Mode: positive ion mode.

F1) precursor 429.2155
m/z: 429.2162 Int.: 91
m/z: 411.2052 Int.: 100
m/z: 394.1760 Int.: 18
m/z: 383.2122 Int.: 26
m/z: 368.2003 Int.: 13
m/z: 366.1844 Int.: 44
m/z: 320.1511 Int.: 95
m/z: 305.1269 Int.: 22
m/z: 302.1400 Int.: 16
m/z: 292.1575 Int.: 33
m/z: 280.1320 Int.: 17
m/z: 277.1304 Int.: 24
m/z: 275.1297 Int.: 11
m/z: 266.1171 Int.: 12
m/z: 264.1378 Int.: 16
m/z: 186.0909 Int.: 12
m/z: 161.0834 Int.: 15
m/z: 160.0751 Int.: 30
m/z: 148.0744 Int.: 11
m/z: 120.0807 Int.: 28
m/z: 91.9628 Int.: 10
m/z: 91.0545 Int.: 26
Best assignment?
C27H29N2O3+; most likely C27H28N2O3 as [M+H]+. No structure assigned. Estimated probability 0.85. Elutes at 3.5 min.
Peaks: 91.0545 = C7H7+ | 120.0807 = C8H10N+ | 161.0834 = C10H11NO+• | 186.0909 = C12H12NO+ | 264.1378 = C18H18NO+ (loss of C9H11NO2) | 266.1171 = C17H16NO2+ (loss of C10H13NO) | 275.1297 = C19H17NO+• | 292.1575 = C19H20N2O+• | 320.1511 = C20H20N2O2+• | 366.1844 = C26H24NO+ (loss of CH5NO2) | 368.2003 = C26H26NO+ (loss of CH3NO2) | 383.2122 = C26H27N2O+ (loss of CH2O2) | 429.2162 = precursor

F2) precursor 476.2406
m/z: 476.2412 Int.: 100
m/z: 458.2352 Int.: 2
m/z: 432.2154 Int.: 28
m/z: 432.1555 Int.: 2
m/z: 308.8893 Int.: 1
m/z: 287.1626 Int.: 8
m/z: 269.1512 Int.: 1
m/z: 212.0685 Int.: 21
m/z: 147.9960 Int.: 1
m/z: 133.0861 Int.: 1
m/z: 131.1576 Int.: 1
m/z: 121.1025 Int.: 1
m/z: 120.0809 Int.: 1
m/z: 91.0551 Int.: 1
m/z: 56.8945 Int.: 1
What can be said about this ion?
Best ion formula, uncertain: C27H35NNaO5+. Another ion of the same compound would help confirm this. Estimated probability 0.53. Elutes at 3.6 min.
Peaks: 120.0809 = C8H10N+ | 212.0685 = C11H11NNaO2+ | 287.1626 = C16H24NaO3+ (loss of C11H11NO2) | 432.2154 = C25H31NNaO4+ (loss of C2H4O) | 476.2412 = precursor

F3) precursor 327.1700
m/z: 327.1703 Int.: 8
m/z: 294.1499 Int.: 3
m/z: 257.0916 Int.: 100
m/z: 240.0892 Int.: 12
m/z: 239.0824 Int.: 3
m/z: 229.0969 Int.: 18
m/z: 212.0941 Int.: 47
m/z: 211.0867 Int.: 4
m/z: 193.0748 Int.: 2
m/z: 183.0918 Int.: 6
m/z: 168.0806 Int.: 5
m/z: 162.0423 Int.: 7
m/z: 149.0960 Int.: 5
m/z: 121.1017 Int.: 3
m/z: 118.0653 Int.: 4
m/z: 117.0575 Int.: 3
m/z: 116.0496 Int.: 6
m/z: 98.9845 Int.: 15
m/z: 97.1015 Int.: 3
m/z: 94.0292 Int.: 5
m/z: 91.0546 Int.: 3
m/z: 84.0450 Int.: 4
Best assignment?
C19H23N2O3+; most likely C19H22N2O3 as [M+H]+. No structure assigned. Estimated probability 0.79. Elutes at 3.7 min.
Peaks: 84.0450 = C4H6NO+ | 94.0292 = C5H4NO+ | 116.0496 = C8H6N+ | 149.0960 = C10H13O+ (loss of C9H10N2O2) | 168.0806 = C12H10N+ (loss of C7H13NO3) | 183.0918 = C12H11N2+ (loss of C7H12O3) | 211.0867 = C13H11N2O+ (loss of C6H12O2) | 212.0941 = C13H12N2O+• | 229.0969 = C13H13N2O2+ (loss of C6H10O) | 240.0892 = C14H12N2O2+• | 257.0916 = C14H13N2O3+ (loss of C5H10) | 327.1703 = precursor

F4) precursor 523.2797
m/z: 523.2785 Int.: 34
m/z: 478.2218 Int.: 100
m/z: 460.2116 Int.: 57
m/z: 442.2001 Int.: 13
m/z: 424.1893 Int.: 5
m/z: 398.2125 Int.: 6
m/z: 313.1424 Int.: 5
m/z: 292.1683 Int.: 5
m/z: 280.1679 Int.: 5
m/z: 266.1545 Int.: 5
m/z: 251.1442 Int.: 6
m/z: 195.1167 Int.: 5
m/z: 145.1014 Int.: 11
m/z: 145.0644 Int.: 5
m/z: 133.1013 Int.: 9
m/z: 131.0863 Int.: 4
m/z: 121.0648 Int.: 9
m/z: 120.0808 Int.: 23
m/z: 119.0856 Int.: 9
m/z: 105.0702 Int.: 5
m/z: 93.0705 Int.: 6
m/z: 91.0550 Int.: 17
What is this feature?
Best ion formula, uncertain: C30H39N2O6+. Another ion of the same compound would help confirm this. Estimated probability 0.90. Elutes at 3.7 min.
Peaks: 91.0550 = C7H7+ | 93.0705 = C7H9+ | 105.0702 = C8H9+ | 119.0856 = C9H11+ | 120.0808 = C8H10N+ | 121.0648 = C8H9O+ | 131.0863 = C10H11+ | 133.1013 = C10H13+ | 145.0644 = C10H9O+ | 145.1014 = C11H13+ | 195.1167 = C15H15+ | 251.1442 = C18H19O+ | 266.1545 = C18H20NO+ | 398.2125 = C27H28NO2+ (loss of C3H11NO4) | 442.2001 = C28H28NO4+ (loss of C2H11NO2) | 460.2116 = C28H30NO5+ (loss of C2H9NO) | 478.2218 = C28H32NO6+ (loss of C2H7N) | 523.2785 = precursor

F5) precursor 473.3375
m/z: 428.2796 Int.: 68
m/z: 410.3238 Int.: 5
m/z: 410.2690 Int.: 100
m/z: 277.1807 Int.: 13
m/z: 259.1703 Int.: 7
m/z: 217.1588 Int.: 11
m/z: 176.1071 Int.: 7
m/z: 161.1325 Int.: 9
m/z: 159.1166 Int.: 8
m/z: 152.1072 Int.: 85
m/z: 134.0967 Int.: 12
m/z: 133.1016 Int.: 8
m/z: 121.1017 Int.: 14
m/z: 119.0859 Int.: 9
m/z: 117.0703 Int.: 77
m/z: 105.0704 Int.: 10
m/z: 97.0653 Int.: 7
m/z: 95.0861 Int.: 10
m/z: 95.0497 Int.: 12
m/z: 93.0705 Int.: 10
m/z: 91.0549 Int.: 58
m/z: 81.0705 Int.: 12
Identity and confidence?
Best ion formula, uncertain: C28H45N2O4+. Estimated probability 0.77. Elutes at 3.7 min.
Peaks: 81.0705 = C6H9+ | 91.0549 = C7H7+ | 93.0705 = C7H9+ | 95.0497 = C6H7O+ | 95.0861 = C7H11+ | 97.0653 = C6H9O+ | 105.0704 = C8H9+ | 117.0703 = C9H9+ | 119.0859 = C9H11+ | 121.1017 = C9H13+ | 133.1016 = C10H13+ | 134.0967 = C9H12N+ | 152.1072 = C9H14NO+ | 159.1166 = C12H15+ | 161.1325 = C12H17+ | 176.1071 = C11H14NO+ | 217.1588 = C15H21O+ | 259.1703 = C17H23O2+ | 277.1807 = C17H25O3+ (loss of C11H20N2O) | 410.2690 = C26H36NO3+ (loss of C2H9NO) | 428.2796 = C26H38NO4+ (loss of C2H7N)

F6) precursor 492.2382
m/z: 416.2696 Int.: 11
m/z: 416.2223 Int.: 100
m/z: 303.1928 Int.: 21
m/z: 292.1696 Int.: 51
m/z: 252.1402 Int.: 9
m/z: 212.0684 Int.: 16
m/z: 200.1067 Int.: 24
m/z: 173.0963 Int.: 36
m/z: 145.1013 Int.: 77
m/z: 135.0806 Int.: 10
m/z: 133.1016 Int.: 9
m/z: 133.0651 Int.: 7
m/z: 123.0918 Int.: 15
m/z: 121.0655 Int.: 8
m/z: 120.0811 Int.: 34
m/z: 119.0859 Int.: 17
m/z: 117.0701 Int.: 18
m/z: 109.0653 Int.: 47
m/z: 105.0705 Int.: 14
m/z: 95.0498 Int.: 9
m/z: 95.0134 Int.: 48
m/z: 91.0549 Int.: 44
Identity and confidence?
Best ion formula, uncertain: C29H34NO6+. Another ion of the same compound would help confirm this. Estimated probability 0.75. Elutes at 3.7 min.
Peaks: 91.0549 = C7H7+ | 95.0134 = C5H3O2+ | 95.0498 = C6H7O+ | 105.0705 = C8H9+ | 109.0653 = C7H9O+ | 117.0701 = C9H9+ | 119.0859 = C9H11+ | 120.0811 = C8H10N+ | 121.0655 = C8H9O+ | 133.0651 = C9H9O+ | 133.1016 = C10H13+ | 135.0806 = C9H11O+ | 145.1013 = C11H13+ | 173.0963 = C12H13O+ | 200.1067 = C13H14NO+ | 212.0684 = C10H12O5+• | 252.1402 = C17H18NO+ | 292.1696 = C20H22NO+ | 416.2223 = C27H30NO3+ (loss of C2H4O3)

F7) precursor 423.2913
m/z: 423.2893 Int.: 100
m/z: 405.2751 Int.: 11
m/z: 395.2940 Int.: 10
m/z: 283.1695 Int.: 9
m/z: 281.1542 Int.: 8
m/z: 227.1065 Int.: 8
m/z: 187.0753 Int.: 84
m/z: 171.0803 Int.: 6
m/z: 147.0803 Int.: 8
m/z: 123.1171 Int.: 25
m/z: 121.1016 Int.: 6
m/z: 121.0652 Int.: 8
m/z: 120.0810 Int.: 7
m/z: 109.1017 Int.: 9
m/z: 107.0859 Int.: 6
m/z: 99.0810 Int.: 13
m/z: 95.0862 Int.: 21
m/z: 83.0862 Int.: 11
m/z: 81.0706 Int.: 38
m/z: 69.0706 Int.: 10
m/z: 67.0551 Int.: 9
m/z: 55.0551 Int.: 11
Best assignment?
Best ion formula, uncertain: C28H39O3+. Estimated probability 0.67. Elutes at 3.7 min.
Peaks: 55.0551 = C4H7+ | 67.0551 = C5H7+ | 69.0706 = C5H9+ | 81.0706 = C6H9+ | 83.0862 = C6H11+ | 95.0862 = C7H11+ | 99.0810 = C6H11O+ | 107.0859 = C8H11+ | 109.1017 = C8H13+ | 121.0652 = C8H9O+ | 121.1016 = C9H13+ | 123.1171 = C9H15+ | 147.0803 = C10H11O+ | 171.0803 = C12H11O+ | 187.0753 = C12H11O2+ | 227.1065 = C15H15O2+ (loss of C13H24O) | 281.1542 = C19H21O2+ (loss of C9H18O) | 283.1695 = C19H23O2+ (loss of C9H16O) | 395.2940 = C27H39O2+ (loss of CO) | 423.2893 = precursor

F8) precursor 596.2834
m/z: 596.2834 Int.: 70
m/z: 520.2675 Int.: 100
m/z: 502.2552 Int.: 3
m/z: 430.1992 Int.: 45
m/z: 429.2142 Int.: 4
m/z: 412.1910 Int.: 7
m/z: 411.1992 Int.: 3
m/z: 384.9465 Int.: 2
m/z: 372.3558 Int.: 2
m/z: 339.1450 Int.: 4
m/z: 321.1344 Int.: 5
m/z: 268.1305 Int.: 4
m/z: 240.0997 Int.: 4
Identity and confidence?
Ranked ion formulas (unconfirmed): C31H43NNaO9+, score 0.09. Elutes at 3.7 min.

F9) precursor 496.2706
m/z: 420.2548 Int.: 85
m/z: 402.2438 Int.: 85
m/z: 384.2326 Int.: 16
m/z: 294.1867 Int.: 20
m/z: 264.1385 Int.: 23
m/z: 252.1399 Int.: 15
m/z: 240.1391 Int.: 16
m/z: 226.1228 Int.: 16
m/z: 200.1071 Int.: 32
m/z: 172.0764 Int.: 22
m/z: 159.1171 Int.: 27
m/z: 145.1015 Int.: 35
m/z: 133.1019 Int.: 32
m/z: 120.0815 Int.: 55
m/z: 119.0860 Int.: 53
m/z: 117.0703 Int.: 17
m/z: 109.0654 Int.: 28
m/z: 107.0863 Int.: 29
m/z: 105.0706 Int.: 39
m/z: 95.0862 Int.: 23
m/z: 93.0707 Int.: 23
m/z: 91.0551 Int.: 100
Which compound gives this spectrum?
C29H38NO6+; most likely C29H37NO6 as [M+H]+. No structure assigned. Estimated probability 0.79. Elutes at 3.8 min.
Peaks: 91.0551 = C7H7+ | 93.0707 = C7H9+ | 95.0862 = C7H11+ | 105.0706 = C8H9+ | 107.0863 = C8H11+ | 109.0654 = C7H9O+ | 117.0703 = C9H9+ | 119.0860 = C9H11+ | 120.0815 = C8H10N+ | 133.1019 = C10H13+ | 145.1015 = C11H13+ | 159.1171 = C12H15+ | 172.0764 = C11H10NO+ | 200.1071 = C13H14NO+ | 226.1228 = C15H16NO+ | 240.1391 = C16H18NO+ | 252.1399 = C17H18NO+ | 264.1385 = C18H18NO+ | 294.1867 = C20H24NO+ | 384.2326 = C27H30NO+ (loss of C2H8O5) | 402.2438 = C27H32NO2+ (loss of C2H6O4) | 420.2548 = C27H34NO3+ (loss of C2H4O3)

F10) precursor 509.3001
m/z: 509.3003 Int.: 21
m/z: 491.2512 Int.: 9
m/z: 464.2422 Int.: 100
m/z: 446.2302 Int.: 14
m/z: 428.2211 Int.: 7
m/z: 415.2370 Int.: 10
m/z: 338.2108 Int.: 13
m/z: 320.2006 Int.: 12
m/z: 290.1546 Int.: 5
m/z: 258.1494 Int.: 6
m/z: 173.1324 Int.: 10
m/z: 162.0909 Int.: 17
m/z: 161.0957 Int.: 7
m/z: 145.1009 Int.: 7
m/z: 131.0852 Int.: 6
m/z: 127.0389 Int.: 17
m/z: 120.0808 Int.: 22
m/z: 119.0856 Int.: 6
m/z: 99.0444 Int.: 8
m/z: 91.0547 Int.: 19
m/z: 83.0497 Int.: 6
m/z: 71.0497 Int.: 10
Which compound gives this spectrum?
Ranked ion formulas (unconfirmed): C30H41N2O5+, score 0.13. Precursor loses C2H7N to 464.2422. Fragments with one fitting formula: 173.1324 C13H17+, 145.1009 C11H13+, 131.0852 C10H11+, 120.0808 C8H10N+, 119.0856 C9H11+, 91.0547 C7H7+, 83.0497 C5H7O+, 71.0497 C4H7O+. Commonly read as 120.0808 (phenylalanine immonium), 91.0547 (benzyl or tropylium), though other structures fit. Elutes at 3.8 min.

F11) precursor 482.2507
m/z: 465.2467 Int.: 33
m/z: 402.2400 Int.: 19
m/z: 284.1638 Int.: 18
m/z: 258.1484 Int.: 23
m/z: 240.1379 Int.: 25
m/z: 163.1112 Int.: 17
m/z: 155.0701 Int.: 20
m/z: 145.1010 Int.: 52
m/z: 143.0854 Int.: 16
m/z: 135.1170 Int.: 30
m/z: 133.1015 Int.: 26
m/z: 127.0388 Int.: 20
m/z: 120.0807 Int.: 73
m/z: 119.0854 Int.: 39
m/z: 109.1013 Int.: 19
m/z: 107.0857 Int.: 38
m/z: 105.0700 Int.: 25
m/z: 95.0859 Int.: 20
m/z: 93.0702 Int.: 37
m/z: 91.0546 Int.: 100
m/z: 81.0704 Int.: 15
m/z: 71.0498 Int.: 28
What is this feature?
Ranked ion formulas (unconfirmed): C21H41NO9P+, score 0.39. Fragments with one fitting formula: 145.1010 C11H13+, 143.0854 C11H11+, 135.1170 C10H15+, 133.1015 C10H13+, 120.0807 C8H10N+, 119.0854 C9H11+, 109.1013 C8H13+, 107.0857 C8H11+, 105.0700 C8H9+, 95.0859 C7H11+, 93.0702 C7H9+, 91.0546 C7H7+, 81.0704 C6H9+, 71.0498 C4H7O+. Commonly read as 120.0807 (phenylalanine immonium), 91.0546 (benzyl or tropylium), though other structures fit. Elutes at 3.8 min.

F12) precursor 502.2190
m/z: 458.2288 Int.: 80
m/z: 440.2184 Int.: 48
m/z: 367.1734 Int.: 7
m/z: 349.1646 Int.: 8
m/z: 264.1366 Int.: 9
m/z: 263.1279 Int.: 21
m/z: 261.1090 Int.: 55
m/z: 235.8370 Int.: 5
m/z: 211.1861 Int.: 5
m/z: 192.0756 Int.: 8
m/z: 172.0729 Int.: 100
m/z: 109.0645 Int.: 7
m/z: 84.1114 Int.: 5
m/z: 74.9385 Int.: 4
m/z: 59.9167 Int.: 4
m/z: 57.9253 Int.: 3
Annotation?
C28H33NNaO6+; most likely C28H33NO6 as [M+Na]+. No structure assigned. A better scan would help confirm this. Estimated probability 0.88. Elutes at 3.9 min.
Structure candidates for C28H33NO6 [M+Na]+, most likely first: CC1C=COC(=O)OC23C(O)=NC(Cc4ccccc4)C2C(C)C2(C)OC2C3C=CCC(C)C1=O 0.08 | CC1=C(C)C2C(Cc3ccccc3)NC(=O)C23OC(=O)OC=CC(C)C(=O)C(C)CC=CC3C1O (in silico) 0.03 | other 0.89
Peaks: 109.0645 = C7H9O+ | 172.0729 = C9H11NNaO+ | 261.1090 = C13H18NaO4+ | 264.1366 = C16H19NNaO+ | 458.2288 = C27H33NNaO4+ (loss of CO2)

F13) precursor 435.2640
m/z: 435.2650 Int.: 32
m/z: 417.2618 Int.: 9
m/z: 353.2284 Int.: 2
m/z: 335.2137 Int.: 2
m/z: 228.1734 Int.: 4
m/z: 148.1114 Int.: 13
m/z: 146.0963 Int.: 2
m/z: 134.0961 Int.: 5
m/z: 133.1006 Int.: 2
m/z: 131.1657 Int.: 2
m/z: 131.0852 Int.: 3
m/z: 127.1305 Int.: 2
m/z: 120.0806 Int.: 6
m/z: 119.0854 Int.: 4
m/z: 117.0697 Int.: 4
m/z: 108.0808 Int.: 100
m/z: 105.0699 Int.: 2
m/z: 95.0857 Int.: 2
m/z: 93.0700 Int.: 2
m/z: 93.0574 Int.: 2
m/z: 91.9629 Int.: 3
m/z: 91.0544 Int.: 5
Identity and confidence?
Best ion formula, uncertain: C27H35N2O3+. Estimated probability 0.65. Elutes at 3.9 min.
Peaks: 91.0544 = C7H7+ | 108.0808 = C7H10N+ | 120.0806 = C8H10N+ | 134.0961 = C9H12N+ | 435.2650 = precursor

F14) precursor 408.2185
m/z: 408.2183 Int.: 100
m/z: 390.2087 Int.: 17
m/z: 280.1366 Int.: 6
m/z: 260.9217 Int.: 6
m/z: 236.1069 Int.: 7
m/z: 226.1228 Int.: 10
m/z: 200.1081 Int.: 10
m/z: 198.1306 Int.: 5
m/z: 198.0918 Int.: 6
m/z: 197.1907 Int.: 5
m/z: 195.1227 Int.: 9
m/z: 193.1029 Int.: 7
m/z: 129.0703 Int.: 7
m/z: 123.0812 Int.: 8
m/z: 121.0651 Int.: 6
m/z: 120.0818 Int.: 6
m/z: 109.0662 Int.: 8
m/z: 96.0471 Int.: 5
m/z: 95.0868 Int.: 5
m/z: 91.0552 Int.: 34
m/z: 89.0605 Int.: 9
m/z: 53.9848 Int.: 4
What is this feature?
C25H30NO4+; most likely C25H29NO4 as [M+H]+. No structure assigned. Estimated probability 0.84. Elutes at 3.9 min.
Peaks: 91.0552 = C7H7+ | 95.0868 = C7H11+ | 109.0662 = C7H9O+ | 120.0818 = C8H10N+ | 121.0651 = C8H9O+ | 123.0812 = C8H11O+ | 129.0703 = C10H9+ | 193.1029 = C15H13+ | 198.0918 = C13H12NO+ | 200.1081 = C13H14NO+ | 226.1228 = C15H16NO+ (loss of C10H14O3) | 236.1069 = C16H14NO+ (loss of C9H16O3) | 390.2087 = C25H28NO3+ (loss of H2O) | 408.2183 = precursor

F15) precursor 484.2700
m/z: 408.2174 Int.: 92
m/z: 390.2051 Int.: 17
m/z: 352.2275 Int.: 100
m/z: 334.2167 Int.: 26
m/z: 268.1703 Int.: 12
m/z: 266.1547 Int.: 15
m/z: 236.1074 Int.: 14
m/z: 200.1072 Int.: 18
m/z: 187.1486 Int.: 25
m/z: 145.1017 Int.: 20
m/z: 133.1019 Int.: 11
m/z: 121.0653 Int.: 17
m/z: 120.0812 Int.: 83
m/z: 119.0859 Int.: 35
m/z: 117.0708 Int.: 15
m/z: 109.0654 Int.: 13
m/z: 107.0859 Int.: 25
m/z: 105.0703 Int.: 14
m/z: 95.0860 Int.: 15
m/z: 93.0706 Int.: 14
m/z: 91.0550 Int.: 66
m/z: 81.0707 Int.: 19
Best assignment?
C28H38NO6+; most likely C28H37NO6 as [M+H]+. No structure assigned. Estimated probability 0.84. Elutes at 3.9 min.
Peaks: 81.0707 = C6H9+ | 91.0550 = C7H7+ | 93.0706 = C7H9+ | 95.0860 = C7H11+ | 105.0703 = C8H9+ | 107.0859 = C8H11+ | 109.0654 = C7H9O+ | 117.0708 = C9H9+ | 119.0859 = C9H11+ | 120.0812 = C8H10N+ | 121.0653 = C8H9O+ | 133.1019 = C10H13+ | 145.1017 = C11H13+ | 187.1486 = C14H19+ | 200.1072 = C13H14NO+ | 236.1074 = C16H14NO+ | 266.1547 = C18H20NO+ | 268.1703 = C18H22NO+ | 334.2167 = C23H28NO+ (loss of C5H10O5) | 352.2275 = C23H30NO2+ (loss of C5H8O4) | 408.2174 = C25H30NO4+ (loss of C3H8O2)

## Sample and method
Sample origin: Solanum tuberosum
Instrument: Orbitrap
Sample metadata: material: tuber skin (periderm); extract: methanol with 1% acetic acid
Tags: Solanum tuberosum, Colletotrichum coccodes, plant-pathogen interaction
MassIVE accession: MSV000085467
